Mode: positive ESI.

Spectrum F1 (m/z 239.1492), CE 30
(89.0599, 100%) (C4H9O2+ (*CCOCCO))
(107.0703, 4%)
(133.0862, 40%) (C6H13O3+ (*CCOCCOCCO))
(151.0967, 3%)
(177.1124, 5%) (C8H17O4+ (*CCOCCOCCOCCO))
(195.1237, 2%)
(239.1488, 10%) (C10H23O6+ precursor)
Which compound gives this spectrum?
[M+H]+ of C10H22O6, probably pentaethylene glycol, OCCOCCOCCOCCOCCO. Class: Organooxygen compounds. (p = 0.90). Retention 101 s.
Ranked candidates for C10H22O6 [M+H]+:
  0.90 pentaethylene glycol, OCCOCCOCCOCCOCCO
  0.10 other

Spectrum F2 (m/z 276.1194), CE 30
(57.0706, 3%)
(81.0337, 15%) (C5H5O+)
(96.0446, 3%)
(99.0446, 6%) (C5H7O2+)
(115.0503, 66%) (C4H7N2O2+)
(195.0769, 40%) (C9H11N2O3+)
(223.0716, 12%) (C10H11N2O4+)
(234.1863, 3%)
(258.0808, 3%)
(259.0933, 100%) (C10H15N2O6+)
(259.1238, 4%)
Identity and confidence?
Ion C10H18N3O6+, likely [M+NH4]+ of C10H14N2O6; structure open. (p = 0.84). Retention 110 s.

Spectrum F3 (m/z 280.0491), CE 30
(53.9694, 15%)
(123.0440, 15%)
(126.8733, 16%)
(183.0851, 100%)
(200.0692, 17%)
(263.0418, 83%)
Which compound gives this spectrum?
Ion formula C9H14NO7S+; adduct and structure open. Another ion of the same compound would help confirm this. Some main peaks are unassigned, so the spectrum may be mixed. Retention 100 s.

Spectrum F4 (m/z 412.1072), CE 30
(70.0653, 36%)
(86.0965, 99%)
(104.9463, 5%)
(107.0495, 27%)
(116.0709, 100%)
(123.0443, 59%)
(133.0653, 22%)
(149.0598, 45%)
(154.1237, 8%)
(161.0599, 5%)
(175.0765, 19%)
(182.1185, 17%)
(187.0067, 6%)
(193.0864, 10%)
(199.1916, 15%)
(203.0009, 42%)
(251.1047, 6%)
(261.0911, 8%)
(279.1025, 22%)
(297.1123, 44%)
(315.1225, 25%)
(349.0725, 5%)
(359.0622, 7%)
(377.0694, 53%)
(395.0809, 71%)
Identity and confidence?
Losses from the precursor: NH3 to 395.0809, H2O + NH3 to 377.0694. Small ions: 123.0443 C7H7O2+, 116.0709 C5H10NO2+, 107.0495 C7H7O+, 86.0965 C5H12N+, 70.0653 C4H8N+. Often a marker: 86.0965 (leucine or isoleucine immonium), 70.0653 (proline immonium); isomers are possible. Ranked ion formulas (unconfirmed): C21H19ClN3O4+, score 0.50. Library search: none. Retention 100 s.

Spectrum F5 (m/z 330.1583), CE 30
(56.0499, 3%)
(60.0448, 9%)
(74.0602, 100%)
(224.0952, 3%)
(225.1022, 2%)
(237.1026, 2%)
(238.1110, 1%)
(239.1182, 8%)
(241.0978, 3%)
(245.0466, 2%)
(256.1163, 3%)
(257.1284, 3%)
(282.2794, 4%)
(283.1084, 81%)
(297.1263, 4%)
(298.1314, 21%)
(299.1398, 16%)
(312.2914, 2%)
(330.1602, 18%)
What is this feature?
Losses from the precursor: CH4O to 298.1314. Small ions: 74.0602 C3H8NO+, 60.0448 C2H6NO+. Ranked ion formulas (unconfirmed): C14H25N3O4P+, score 0.10. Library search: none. Retention 94 s.

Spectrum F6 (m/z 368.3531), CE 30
(55.0546, 1%)
(69.0699, 3%)
(81.0699, 2%)
(83.0854, 3%)
(95.0856, 1%)
(97.1015, 3%)
(100.1122, 2%)
(109.1013, 1%)
(309.2794, 100%) (C20H37O2+)
(368.3529, 58%) (C23H46NO2+ precursor)
Best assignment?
A weak lead: FA 18:1 ester of choline, C23H46NO2, [M]+. (p = 0.64). Retention 113 s.

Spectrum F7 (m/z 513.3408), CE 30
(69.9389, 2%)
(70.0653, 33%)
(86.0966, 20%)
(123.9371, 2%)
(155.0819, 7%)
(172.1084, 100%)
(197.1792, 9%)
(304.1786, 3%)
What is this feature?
Small ions: 172.1084 C7H14N3O2+, 155.0819 C7H11N2O2+, 86.0966 C5H12N+, 70.0653 C4H8N+. Often a marker: 86.0966 (leucine or isoleucine immonium), 70.0653 (proline immonium); isomers are possible. Ranked ion formulas (unconfirmed): C24H45N6O6+, score 0.31. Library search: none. Retention 95 s.

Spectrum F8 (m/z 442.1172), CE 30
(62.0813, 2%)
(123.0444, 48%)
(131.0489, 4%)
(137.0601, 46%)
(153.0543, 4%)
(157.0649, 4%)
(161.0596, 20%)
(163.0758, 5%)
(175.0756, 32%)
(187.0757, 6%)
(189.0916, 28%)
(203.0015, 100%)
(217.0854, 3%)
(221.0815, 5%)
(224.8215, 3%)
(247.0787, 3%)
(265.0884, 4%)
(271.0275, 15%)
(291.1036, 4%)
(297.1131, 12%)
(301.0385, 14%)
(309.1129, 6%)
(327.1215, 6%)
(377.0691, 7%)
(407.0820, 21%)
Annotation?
Small ions: 137.0601 C8H9O2+, 123.0444 C7H7O2+. No confident formula. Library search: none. Retention 105 s.

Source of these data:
Organism: Homo sapiens
Instrument: Thermo Q Exactive Plus Orbitrap
Run details: method: HILIC, positive mode; time: time point 16; material: jejunum lumen supernatant; factor: Time point 16
Title: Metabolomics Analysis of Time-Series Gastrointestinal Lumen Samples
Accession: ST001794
